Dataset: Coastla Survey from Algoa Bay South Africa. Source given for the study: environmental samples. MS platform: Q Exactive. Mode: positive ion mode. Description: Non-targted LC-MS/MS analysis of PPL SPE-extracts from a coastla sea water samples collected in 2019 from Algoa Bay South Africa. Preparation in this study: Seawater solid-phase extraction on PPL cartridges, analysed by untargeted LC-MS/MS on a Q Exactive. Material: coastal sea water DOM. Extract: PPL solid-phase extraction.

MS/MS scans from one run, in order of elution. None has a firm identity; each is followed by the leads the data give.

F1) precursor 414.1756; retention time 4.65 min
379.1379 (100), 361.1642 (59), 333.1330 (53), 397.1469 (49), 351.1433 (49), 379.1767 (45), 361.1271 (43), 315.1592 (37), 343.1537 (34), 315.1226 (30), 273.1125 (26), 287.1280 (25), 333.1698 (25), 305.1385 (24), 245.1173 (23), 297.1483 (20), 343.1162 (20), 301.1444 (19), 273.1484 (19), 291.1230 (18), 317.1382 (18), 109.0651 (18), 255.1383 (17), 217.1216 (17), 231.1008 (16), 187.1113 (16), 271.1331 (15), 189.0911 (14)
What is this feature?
Fragment formulas: 333.1330 C18H21O6+, 315.1226 C18H19O5+. Ion C19H28NO9+, likely [M+NH4]+ of C19H24O9; structure open.

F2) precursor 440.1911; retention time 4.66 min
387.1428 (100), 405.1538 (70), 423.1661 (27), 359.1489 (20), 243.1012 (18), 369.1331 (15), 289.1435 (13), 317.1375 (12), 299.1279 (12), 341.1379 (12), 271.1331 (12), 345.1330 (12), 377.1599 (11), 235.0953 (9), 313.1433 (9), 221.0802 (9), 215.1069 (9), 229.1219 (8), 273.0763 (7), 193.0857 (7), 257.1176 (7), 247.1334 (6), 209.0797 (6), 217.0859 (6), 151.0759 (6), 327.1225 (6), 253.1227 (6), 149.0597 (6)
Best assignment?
Precursor loses NH3 to 423.1661. Main product ions: 423.1661 C21H27O9+, 369.1331 C21H21O6+, 359.1489 C20H23O6+, 243.1012 C15H15O3+. Ion C21H30NO9+, likely [M+NH4]+ of C21H26O9; structure open.

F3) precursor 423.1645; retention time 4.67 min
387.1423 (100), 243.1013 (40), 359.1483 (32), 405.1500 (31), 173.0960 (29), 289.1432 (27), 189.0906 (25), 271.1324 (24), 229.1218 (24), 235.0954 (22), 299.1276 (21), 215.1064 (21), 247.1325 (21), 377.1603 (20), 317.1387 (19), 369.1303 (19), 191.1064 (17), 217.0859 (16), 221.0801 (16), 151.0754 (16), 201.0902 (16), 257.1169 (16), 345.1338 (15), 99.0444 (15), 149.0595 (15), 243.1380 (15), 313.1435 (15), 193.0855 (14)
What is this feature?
Precursor loses CH2O2 to 377.1603, C6H8O6 to 247.1325, C6H12O6 to 243.1013. Peaks explained: 299.1276 C18H19O4+, 289.1432 C17H21O4+, 243.1013 C15H15O3+, 215.1064 C14H15O2+, 189.0906 C12H13O2+, 173.0960 C12H13O+. Ion C21H27O9+, likely [M+H]+ of C21H26O9; structure open.

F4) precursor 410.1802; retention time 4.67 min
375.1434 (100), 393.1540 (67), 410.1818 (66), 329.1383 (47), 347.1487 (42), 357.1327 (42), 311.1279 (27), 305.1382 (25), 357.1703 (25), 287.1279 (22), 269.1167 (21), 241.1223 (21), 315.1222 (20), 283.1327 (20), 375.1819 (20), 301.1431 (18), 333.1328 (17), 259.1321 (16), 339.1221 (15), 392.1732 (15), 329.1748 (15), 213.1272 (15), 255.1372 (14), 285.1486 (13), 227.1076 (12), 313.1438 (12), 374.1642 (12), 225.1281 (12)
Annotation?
Precursor loses NH3 to 393.1540, H2O + NH3 to 375.1434. Fragment formulas: 393.1540 C20H25O8+, 347.1487 C19H23O6+, 329.1383 C19H21O5+, 311.1279 C19H19O4+. Ion C20H28NO8+, likely [M+NH4]+ of C20H24O8; structure open.

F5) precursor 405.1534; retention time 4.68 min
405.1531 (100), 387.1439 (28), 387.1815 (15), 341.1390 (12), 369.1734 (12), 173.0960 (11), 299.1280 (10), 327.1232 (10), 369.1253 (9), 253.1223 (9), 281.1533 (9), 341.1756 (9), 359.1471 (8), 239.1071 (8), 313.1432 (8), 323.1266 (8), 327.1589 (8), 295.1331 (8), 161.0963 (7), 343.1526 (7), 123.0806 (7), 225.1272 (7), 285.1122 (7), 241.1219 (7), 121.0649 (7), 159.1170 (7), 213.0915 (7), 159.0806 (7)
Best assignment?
Precursor loses H2O to 387.1439, CH2O2 + H2O to 341.1390. The ion is C21H25O8+. A better scan would help confirm this.

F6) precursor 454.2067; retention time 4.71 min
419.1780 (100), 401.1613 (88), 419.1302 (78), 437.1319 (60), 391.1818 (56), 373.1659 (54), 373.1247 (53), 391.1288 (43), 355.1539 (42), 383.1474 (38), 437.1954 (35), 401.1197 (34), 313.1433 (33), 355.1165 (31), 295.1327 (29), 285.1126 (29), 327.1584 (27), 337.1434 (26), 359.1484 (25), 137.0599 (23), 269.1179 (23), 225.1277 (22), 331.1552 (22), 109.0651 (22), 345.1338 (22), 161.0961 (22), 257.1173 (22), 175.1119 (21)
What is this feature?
Peaks explained: 401.1613 C22H25O7+, 373.1659 C21H25O6+, 355.1539 C21H23O5+, 313.1433 C19H21O4+. Ion C22H32NO9+, likely [M+NH4]+ of C22H28O9; structure open.

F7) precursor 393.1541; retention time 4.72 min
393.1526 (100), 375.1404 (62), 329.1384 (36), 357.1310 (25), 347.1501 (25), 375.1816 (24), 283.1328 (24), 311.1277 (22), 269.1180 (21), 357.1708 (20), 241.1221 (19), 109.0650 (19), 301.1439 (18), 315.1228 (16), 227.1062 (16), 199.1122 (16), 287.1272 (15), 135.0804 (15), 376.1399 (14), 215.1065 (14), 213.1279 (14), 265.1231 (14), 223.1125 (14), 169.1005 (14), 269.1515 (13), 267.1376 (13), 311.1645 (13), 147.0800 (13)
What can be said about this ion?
Precursor loses CH2O2 to 347.1501, CH2O2 + H2O to 329.1384. By mass alone: 109.0650 C7H9O+.

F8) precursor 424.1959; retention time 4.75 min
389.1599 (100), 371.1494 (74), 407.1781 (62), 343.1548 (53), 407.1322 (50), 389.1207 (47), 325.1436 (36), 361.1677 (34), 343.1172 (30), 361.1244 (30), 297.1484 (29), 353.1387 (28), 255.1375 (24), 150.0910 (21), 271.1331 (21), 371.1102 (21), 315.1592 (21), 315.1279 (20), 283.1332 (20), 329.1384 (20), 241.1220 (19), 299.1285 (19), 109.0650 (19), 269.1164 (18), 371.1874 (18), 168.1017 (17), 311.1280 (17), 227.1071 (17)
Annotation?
Precursor loses H2O + NH3 to 389.1599. By mass alone: 109.0650 C7H9O+.

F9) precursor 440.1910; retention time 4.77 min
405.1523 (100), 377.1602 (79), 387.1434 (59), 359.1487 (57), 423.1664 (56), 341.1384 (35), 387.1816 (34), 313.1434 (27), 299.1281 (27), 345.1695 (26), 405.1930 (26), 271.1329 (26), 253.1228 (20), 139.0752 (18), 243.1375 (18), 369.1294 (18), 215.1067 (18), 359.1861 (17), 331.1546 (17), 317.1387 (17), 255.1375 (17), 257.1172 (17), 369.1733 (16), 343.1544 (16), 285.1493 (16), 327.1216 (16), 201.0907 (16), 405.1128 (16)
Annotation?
Precursor loses NH3 to 423.1664. Fragment formulas: 423.1664 C21H27O9+, 377.1602 C20H25O7+, 359.1487 C20H23O6+, 341.1384 C20H21O5+, 313.1434 C19H21O4+, 299.1281 C18H19O4+. Ion C21H30NO9+, likely [M+NH4]+ of C21H26O9; structure open.

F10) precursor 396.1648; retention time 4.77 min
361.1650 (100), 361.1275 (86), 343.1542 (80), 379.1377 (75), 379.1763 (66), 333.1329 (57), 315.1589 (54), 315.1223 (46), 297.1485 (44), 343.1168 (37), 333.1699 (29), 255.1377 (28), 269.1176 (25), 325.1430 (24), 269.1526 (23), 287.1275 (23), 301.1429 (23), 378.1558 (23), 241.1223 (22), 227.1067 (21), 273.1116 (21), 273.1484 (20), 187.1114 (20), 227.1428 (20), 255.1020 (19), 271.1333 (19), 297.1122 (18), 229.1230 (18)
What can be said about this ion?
Precursor loses H2O to 378.1558. Fragments: 287.1275 C17H19O4+, 269.1176 C17H17O3+, 255.1377 C17H19O2+. The ion is C19H26NO8+.

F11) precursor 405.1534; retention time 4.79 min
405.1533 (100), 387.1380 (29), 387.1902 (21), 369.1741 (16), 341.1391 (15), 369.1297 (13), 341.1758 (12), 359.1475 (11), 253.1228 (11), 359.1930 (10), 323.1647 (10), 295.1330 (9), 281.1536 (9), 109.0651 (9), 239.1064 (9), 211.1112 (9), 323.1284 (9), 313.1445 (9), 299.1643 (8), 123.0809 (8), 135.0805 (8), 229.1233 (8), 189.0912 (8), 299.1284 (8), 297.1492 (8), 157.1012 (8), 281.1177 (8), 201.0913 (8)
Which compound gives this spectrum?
Precursor loses CH2O2 + H2O to 341.1391, C6H8O6 to 229.1233. Assigned ions: 341.1391 C20H21O5+, 295.1330 C19H19O3+, 281.1536 C19H21O2+, 253.1228 C17H17O2+. Best ion formula, uncertain: C21H25O8+.

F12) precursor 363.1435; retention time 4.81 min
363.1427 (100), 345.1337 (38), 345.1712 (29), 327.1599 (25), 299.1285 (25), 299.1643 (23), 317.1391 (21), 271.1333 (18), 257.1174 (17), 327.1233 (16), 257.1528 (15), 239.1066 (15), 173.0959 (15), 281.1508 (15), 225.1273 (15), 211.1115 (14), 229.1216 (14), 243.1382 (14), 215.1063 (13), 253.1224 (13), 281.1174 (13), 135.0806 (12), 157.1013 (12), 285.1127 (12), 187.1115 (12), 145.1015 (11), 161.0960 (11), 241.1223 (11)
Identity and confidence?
Precursor loses H2O to 345.1337, 2 H2O to 327.1233, CH2O2 to 317.1391, CH2O2 + H2O to 299.1285. Assigned ions: 345.1337 C19H21O6+, 317.1391 C18H21O5+, 299.1285 C18H19O4+, 271.1333 C17H19O3+. Ion C19H23O7+, likely [M+H]+ of C19H22O7; structure open.

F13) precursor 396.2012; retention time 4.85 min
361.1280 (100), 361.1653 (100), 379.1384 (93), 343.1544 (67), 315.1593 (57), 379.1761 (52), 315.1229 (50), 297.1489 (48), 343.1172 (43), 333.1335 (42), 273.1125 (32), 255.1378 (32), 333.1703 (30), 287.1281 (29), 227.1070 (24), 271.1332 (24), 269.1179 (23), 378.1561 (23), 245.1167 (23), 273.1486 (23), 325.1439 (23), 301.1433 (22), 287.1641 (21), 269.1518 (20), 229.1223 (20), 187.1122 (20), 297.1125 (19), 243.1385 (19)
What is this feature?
Precursor loses NH3 to 379.1761, H2O + NH3 to 361.1653. Peaks explained: 379.1761 C20H27O7+, 361.1653 C20H25O6+, 343.1544 C20H23O5+, 315.1593 C19H23O4+, 315.1229 C18H19O5+, 297.1489 C19H21O3+. Ion C20H30NO7+, likely [M+NH4]+ of C20H26O7; structure open.

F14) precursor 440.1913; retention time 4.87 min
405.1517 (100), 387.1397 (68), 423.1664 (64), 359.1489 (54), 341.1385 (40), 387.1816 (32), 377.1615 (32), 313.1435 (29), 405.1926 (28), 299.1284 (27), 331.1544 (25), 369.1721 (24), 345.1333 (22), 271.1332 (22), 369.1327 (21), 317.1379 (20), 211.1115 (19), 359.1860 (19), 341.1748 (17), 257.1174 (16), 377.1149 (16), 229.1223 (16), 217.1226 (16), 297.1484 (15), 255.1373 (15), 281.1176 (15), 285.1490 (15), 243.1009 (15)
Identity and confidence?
Precursor loses NH3 to 423.1664. Main product ions: 423.1664 C21H27O9+, 377.1615 C20H25O7+, 359.1489 C20H23O6+, 341.1385 C20H21O5+. Ion C21H30NO9+, likely [M+NH4]+ of C21H26O9; structure open.

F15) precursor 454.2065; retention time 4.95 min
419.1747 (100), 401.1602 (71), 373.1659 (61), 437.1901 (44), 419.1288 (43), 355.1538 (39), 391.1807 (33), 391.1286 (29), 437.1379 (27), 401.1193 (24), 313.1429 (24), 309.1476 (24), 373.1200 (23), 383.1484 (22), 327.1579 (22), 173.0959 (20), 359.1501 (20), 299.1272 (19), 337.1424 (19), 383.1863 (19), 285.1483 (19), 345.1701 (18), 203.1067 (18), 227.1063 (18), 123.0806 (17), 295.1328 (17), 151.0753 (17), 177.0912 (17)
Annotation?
Peaks explained: 401.1602 C22H25O7+, 373.1659 C21H25O6+, 359.1501 C20H23O6+, 355.1538 C21H23O5+, 285.1483 C18H21O3+, 173.0959 C12H13O+. Ion C22H32NO9+, likely [M+NH4]+ of C22H28O9; structure open.

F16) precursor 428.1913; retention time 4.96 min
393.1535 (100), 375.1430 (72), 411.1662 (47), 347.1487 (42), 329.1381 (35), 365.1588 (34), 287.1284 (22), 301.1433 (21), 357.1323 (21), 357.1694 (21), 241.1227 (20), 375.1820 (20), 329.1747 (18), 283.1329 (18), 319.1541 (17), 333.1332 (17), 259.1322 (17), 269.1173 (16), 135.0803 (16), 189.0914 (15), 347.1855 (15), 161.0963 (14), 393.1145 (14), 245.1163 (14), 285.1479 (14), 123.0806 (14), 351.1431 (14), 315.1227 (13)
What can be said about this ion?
Precursor loses NH3 to 411.1662. Fragments: 411.1662 C20H27O9+, 347.1487 C19H23O6+, 329.1381 C19H21O5+. Ion C20H30NO9+, likely [M+NH4]+ of C20H26O9; structure open.

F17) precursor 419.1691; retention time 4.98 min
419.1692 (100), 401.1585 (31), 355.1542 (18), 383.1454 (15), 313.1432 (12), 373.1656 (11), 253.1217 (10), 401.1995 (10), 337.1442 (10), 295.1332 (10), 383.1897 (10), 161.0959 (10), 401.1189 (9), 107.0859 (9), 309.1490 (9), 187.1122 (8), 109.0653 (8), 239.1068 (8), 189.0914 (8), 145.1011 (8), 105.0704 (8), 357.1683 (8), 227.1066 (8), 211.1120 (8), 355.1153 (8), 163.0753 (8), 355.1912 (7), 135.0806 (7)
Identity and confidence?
Precursor loses CH2O2 to 373.1656, CH2O2 + H2O to 355.1542, C6H12O6 to 239.1068. The ion is C22H27O8+.

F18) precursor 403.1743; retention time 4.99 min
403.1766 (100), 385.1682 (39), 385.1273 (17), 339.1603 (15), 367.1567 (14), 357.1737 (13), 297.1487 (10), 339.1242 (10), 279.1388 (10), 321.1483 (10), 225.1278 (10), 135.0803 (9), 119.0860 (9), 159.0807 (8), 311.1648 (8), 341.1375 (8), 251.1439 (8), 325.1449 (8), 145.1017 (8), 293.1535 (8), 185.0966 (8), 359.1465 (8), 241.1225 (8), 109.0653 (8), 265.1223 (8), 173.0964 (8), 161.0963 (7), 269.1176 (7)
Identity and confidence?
Precursor loses CH2O2 + H2O to 339.1603, C6H10O5 to 241.1225. Peaks explained: 339.1603 C21H23O4+, 339.1242 C20H19O5+, 321.1483 C21H21O3+, 297.1487 C19H21O3+, 279.1388 C19H19O2+, 225.1278 C16H17O+. Ion C22H27O7+, likely [M+H]+ of C22H26O7; structure open.

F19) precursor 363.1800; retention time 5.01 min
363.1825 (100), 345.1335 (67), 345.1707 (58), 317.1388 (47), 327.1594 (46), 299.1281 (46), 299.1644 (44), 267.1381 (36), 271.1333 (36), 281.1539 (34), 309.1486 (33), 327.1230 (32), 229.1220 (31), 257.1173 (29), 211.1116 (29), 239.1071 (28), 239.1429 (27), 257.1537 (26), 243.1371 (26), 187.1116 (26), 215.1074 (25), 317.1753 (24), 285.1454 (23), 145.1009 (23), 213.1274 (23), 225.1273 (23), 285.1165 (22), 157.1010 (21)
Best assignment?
Precursor loses H2O to 345.1707, 2 H2O to 327.1594, C2H6O to 317.1388, CH2O2 + H2O to 299.1644. Fragments: 345.1707 C20H25O5+, 327.1594 C20H23O4+, 317.1388 C18H21O5+, 299.1644 C19H23O3+, 299.1281 C18H19O4+, 267.1381 C18H19O2+. Ion C20H27O6+, likely [M+H]+ of C20H26O6; structure open.
